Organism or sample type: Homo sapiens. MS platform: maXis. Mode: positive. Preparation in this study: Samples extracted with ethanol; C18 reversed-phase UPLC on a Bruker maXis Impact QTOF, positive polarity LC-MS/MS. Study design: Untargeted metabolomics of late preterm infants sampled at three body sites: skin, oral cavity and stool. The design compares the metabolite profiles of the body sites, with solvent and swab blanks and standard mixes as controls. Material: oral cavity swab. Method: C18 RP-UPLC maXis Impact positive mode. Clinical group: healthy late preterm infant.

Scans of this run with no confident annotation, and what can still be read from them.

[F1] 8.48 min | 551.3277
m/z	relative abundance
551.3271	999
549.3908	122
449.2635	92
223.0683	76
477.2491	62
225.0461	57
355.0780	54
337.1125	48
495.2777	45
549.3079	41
Ion formula probably C33H44FN2O4+. A better scan would help confirm this.

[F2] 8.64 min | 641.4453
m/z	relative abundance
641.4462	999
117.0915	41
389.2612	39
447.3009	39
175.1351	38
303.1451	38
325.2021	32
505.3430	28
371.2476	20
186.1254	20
Fragments with one fitting formula: 117.0915 C6H13O2+. No formula scored well. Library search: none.

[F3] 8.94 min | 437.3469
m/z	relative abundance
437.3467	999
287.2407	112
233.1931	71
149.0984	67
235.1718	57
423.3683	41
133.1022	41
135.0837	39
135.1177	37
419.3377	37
Losses from the precursor: H2O to 419.3377. Fragments with one fitting formula: 135.1177 C10H15+, 133.1022 C10H13+. No formula scored well. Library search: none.

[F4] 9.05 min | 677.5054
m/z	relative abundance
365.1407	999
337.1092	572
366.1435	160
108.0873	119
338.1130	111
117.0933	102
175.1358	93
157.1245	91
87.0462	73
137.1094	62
Ion formula probably C37H70N2NaO7+. A better scan would help confirm this.

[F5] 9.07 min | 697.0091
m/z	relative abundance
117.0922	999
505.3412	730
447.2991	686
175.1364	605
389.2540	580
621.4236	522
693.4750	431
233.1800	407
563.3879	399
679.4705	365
No formula scored well. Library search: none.

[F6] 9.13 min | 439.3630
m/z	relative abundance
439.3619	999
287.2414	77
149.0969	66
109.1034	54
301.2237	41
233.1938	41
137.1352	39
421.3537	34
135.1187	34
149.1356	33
Losses from the precursor: H2O to 421.3537. Fragments with one fitting formula: 149.0969 C10H13O+. No formula scored well. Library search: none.

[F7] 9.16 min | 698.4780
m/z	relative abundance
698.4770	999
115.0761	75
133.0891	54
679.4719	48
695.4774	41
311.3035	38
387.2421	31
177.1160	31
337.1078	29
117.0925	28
Ion formula probably C38H69NO8P+. A better scan would help confirm this.

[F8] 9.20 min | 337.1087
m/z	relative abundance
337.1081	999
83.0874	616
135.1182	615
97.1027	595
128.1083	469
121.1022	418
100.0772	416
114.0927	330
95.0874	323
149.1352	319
Fragments with one fitting formula: 121.1022 C9H13+. No formula scored well. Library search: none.

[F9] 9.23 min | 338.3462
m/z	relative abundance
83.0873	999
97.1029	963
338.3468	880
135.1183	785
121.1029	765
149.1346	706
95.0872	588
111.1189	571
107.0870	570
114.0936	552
No formula scored well. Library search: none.

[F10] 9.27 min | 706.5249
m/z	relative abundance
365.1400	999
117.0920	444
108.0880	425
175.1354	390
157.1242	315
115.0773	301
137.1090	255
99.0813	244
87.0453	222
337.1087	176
Fragments with one fitting formula: 117.0920 C6H13O2+, 99.0813 C6H11O+. No formula scored well. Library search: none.

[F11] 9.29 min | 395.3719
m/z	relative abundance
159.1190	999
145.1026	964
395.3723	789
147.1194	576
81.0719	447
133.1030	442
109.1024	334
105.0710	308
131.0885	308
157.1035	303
No formula scored well. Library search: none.

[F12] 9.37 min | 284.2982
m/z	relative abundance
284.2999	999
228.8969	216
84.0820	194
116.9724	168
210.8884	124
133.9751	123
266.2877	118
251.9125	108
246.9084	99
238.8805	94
Reads as inorganic or metal-containing ion. A better scan would help confirm this.

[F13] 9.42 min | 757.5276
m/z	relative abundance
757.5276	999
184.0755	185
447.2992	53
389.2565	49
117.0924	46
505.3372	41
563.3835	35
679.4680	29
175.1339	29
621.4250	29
Ion formula probably C42H75N2NaO6P+. This ion alone may not settle the call.
Peak assignments: 175.1339: C9H19O3+; 184.0755: C12H10NO+; 757.5276: C42H75N2NaO6P+ (precursor)

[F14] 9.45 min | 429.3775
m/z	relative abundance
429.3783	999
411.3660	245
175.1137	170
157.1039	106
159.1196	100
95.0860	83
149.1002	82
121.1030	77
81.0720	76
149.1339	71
Losses from the precursor: H2O to 411.3660. Fragments with one fitting formula: 95.0860 C7H11+. No formula scored well. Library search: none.

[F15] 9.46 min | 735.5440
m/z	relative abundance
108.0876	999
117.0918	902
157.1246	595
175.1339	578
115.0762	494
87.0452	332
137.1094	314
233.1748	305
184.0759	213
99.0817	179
Ion formula probably C42H76N2O6P+. A better scan would help confirm this.
Peak assignments: 115.0762: C6H11O2+; 117.0918: C6H13O2+; 175.1339: C9H19O3+; 184.0759: C12H10NO+

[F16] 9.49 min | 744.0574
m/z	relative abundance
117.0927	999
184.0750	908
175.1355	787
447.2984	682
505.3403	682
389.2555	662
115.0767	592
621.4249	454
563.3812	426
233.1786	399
No formula scored well. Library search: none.

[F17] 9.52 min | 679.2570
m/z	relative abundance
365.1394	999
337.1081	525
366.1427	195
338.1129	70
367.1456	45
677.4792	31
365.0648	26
Tentative formulas, best first: C33H43O15+ 0.42; C31H44NaO15+ 0.12. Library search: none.

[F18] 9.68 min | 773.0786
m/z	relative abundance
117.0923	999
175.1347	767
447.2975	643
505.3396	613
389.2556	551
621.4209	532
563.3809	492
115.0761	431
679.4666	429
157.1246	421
Fragments with one fitting formula: 115.0761 C6H11O2+. No formula scored well. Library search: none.

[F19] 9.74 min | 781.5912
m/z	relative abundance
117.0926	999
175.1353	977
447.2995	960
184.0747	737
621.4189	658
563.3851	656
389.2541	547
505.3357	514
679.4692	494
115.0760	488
Fragments with one fitting formula: 115.0760 C6H11O2+. No formula scored well. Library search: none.

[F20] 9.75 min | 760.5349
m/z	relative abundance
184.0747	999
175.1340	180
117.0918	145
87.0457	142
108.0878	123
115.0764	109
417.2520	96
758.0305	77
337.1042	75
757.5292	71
Fragments with one fitting formula: 117.0918 C6H13O2+, 115.0764 C6H11O2+. No formula scored well. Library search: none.

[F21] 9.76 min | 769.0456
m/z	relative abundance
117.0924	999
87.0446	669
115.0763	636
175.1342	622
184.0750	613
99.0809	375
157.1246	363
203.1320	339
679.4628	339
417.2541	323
Fragments with one fitting formula: 115.0763 C6H11O2+, 99.0809 C6H11O+, 87.0446 C4H7O2+. No formula scored well. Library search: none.

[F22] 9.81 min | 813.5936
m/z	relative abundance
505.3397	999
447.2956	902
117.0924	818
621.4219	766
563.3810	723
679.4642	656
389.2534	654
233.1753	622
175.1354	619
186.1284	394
No formula scored well. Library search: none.

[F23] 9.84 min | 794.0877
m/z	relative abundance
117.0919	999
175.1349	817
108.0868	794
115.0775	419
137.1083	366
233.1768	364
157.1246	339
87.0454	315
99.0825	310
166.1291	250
Fragments with one fitting formula: 137.1083 C8H13N2+, 117.0919 C6H13O2+. No formula scored well. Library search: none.

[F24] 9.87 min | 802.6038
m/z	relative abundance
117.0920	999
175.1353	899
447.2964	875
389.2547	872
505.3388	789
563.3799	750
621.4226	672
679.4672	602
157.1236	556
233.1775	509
Fragments with one fitting formula: 117.0920 C6H13O2+. No formula scored well. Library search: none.

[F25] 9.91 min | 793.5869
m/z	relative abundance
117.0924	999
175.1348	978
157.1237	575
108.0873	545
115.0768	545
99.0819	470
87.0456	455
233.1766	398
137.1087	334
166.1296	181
Ion formula probably C45H82N2O7P+. This ion alone may not settle the call.

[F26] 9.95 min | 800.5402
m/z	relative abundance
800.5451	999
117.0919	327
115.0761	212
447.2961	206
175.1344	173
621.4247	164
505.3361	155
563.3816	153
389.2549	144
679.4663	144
Fragments with one fitting formula: 117.0919 C6H13O2+, 115.0761 C6H11O2+. No formula scored well. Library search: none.

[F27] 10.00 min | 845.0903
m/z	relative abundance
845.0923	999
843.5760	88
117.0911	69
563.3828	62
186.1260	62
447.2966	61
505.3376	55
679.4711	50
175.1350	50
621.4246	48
No formula scored well. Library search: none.

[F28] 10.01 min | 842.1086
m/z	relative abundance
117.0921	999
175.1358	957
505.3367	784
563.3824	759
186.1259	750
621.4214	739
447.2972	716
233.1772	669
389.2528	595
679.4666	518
No formula scored well. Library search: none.

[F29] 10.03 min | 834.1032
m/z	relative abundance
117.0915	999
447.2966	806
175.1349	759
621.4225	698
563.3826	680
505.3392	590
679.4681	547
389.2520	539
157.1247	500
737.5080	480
Fragments with one fitting formula: 117.0915 C6H13O2+. No formula scored well. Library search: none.

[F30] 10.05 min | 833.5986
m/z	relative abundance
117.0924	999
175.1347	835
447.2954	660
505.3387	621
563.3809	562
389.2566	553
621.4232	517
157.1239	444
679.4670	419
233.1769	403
No formula scored well. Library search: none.
